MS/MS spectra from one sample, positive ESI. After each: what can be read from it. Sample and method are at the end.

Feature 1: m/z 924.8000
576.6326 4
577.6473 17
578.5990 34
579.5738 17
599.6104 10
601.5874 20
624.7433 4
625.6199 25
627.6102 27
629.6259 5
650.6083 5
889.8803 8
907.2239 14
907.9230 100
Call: Peaks explained: 650.6083 C41H80NO4+, 599.6104 C42H79O+. Tentative composition C59H106NO6+. Elutes at 27.4 min.

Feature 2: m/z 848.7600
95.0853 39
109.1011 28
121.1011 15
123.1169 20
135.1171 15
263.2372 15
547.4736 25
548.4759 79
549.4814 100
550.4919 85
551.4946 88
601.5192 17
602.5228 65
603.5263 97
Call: Ion formula C53H100NO6+; adduct and structure open. What was isolated is the M+2 isotope of that ion. Elutes at 27.2 min.

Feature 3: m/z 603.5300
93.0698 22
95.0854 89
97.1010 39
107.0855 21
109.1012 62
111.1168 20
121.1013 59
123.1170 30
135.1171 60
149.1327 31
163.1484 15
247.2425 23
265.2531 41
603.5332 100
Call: Tentative formulas, best first: C34H71N2O6+ 0.69. Under C34H71N2O6+: fragments: 135.1171 C10H15+, 121.1013 C9H13+, 109.1012 C8H13+, 95.0854 C7H11+. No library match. Elutes at 27.8 min.

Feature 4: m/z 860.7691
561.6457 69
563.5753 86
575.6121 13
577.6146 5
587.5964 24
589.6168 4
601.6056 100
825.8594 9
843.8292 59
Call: Fragments: 575.6121 C40H79O+, 563.5753 C38H75O2+. Tentative composition C54H102NO6+. Elutes at 27.5 min.

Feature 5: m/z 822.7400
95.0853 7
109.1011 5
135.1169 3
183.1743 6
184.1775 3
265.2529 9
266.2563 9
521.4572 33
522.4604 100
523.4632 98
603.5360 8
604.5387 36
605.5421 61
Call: Low-mass fragments fit 109.1011 C8H13+, 95.0853 C7H11+. No formula scored well. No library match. Elutes at 27.2 min.

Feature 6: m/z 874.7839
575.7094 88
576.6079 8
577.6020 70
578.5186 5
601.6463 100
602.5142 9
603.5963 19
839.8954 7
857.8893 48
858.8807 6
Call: Tentative composition C55H104NO6+. A better scan would help confirm this. Elutes at 27.7 min.

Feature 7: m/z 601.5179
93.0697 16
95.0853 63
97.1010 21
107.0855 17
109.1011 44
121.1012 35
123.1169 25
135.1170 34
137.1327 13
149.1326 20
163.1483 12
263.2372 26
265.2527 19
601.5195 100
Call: Fragments: 135.1170 C10H15+, 121.1012 C9H13+, 109.1011 C8H13+, 95.0853 C7H11+. Tentative composition C39H69O4+. (p = 0.85). Elutes at 27.7 min.

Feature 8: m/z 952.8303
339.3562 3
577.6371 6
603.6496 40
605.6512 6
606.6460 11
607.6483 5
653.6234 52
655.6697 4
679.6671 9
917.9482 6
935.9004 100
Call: Ion formula C61H110NO6+; adduct and structure open. A better scan would help confirm this. Elutes at 28.0 min.

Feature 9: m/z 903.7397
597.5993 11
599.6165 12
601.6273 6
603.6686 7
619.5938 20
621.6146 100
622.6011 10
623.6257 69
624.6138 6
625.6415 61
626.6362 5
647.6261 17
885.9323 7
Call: Ion formula C57H100NaO6+; adduct and structure open. A better scan would help confirm this. Elutes at 27.5 min.

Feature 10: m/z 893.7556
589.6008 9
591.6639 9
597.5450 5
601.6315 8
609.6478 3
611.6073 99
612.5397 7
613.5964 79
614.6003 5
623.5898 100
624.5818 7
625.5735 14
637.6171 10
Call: Ion formula C56H102NaO6+; adduct and structure open. A better scan would help confirm this. Elutes at 28.0 min.

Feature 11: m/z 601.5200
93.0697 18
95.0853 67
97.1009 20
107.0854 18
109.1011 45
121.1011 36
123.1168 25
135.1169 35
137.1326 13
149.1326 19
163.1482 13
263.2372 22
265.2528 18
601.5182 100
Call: Fragment formulas: 121.1011 C9H13+, 109.1011 C8H13+, 95.0853 C7H11+. C39H69O4+; most likely C39H70O5 as [M+H-H2O]+. No structure assigned. (p = 0.85). Elutes at 27.4 min.

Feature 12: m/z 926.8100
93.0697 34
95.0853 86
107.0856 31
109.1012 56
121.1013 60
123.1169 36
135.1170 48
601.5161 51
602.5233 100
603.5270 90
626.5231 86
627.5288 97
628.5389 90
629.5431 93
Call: Ion formula C59H106NO6+; adduct and structure open. What was isolated is the M+2 isotope of that ion. Elutes at 27.5 min.

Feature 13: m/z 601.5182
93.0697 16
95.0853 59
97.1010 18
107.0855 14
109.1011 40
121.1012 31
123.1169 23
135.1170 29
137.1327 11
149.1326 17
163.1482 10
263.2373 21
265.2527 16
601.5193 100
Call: Peaks explained: 121.1012 C9H13+, 109.1011 C8H13+, 95.0853 C7H11+. Tentative composition C39H69O4+. (p = 0.85). Elutes at 27.3 min.

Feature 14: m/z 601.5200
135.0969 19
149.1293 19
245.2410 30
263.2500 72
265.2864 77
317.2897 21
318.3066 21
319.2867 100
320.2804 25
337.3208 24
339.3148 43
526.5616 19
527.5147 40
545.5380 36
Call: Tentative composition C39H69O4+. A better scan would help confirm this. Elutes at 27.4 min.

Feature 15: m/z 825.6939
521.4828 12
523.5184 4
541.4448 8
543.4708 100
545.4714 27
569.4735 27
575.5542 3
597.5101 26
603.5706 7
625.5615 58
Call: Ion formula C51H94NaO6+; adduct and structure open. A better scan would help confirm this. Elutes at 27.2 min.

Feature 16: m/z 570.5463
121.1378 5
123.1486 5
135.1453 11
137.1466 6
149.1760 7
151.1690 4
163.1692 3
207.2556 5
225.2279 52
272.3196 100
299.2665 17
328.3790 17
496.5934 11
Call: Tentative composition C35H72NO4+. A better scan would help confirm this. Much of the strong signal is not assigned to this ion. Elutes at 27.7 min.

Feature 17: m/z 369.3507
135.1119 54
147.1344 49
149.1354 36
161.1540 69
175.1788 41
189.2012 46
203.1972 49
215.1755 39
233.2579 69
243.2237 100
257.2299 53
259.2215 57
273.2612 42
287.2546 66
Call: Ion formula C27H45+; adduct and structure open. A better scan would help confirm this. Much of the strong signal is not assigned to this ion. Elutes at 27.9 min.

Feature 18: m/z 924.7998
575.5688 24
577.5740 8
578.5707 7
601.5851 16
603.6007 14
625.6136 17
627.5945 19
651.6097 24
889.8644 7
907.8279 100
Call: Main product ions: 651.6097 C45H79O2+, 625.6136 C40H81O4+. Tentative composition C59H106NO6+. Elutes at 27.5 min.

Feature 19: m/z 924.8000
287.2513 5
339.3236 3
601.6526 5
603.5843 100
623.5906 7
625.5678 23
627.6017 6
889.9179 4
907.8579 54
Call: C59H106NO6+; most likely C59H102O6 as [M+NH4]+. No structure assigned. Likely class: Glycerolipids. A better scan would help confirm this. (p = 0.92). Elutes at 27.7 min.

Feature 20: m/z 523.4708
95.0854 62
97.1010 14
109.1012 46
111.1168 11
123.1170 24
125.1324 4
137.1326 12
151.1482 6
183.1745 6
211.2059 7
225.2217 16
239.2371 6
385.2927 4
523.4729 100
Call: Peaks explained: 109.1012 C8H13+, 95.0854 C7H11+. Tentative composition C33H63O4+. Elutes at 27.7 min.

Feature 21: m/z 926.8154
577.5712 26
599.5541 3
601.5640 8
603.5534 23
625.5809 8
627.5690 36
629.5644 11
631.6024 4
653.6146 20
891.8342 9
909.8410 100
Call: Ion formula C59H108NO6+; adduct and structure open. A better scan would help confirm this. Elutes at 27.9 min.

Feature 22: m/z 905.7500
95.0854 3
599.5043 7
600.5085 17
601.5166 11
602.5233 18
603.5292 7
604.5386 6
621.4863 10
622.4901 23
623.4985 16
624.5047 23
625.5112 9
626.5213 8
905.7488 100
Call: Tentative composition C57H100NaO6+. What was isolated is the M+2 isotope of that ion. (p = 0.63). Elutes at 27.4 min.

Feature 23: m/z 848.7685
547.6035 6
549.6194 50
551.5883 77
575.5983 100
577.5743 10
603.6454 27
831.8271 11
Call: Ion formula C53H102NO6+; adduct and structure open. Likely class: Glycerolipids. A better scan would help confirm this. (p = 0.97). Elutes at 27.8 min.

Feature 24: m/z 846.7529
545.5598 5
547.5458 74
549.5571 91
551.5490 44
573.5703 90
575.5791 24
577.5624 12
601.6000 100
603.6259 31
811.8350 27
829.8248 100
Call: Ion formula C53H100NO6+; adduct and structure open. A better scan would help confirm this. Elutes at 27.4 min.

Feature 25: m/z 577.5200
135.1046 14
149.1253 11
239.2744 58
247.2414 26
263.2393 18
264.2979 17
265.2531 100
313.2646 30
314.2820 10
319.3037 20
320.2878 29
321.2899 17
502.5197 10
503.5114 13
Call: Ion formula C37H69O4+; adduct and structure open. A better scan would help confirm this. Elutes at 27.8 min.

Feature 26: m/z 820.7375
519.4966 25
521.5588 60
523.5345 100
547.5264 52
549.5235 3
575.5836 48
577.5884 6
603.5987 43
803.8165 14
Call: Tentative composition C51H98NO6+. A better scan would help confirm this. Elutes at 27.3 min.

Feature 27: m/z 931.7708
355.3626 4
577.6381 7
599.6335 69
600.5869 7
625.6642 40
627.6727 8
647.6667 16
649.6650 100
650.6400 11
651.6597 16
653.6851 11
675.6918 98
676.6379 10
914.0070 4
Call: Ion formula C59H104NaO6+; adduct and structure open. A better scan would help confirm this. Elutes at 28.0 min.

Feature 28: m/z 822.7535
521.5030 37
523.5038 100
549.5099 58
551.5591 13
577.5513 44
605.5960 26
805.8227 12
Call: Tentative composition C51H100NO6+. A better scan would help confirm this. Elutes at 27.9 min.

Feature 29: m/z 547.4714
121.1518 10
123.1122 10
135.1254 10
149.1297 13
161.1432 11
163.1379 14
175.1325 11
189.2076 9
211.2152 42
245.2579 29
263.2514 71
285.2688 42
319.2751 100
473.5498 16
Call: Ion formula C35H63O4+; adduct and structure open. A better scan would help confirm this. Much of the strong signal is not assigned to this ion. Elutes at 27.3 min.

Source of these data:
Organism or sample type: Homo sapiens
Instrument: LTQ Velos ETD
This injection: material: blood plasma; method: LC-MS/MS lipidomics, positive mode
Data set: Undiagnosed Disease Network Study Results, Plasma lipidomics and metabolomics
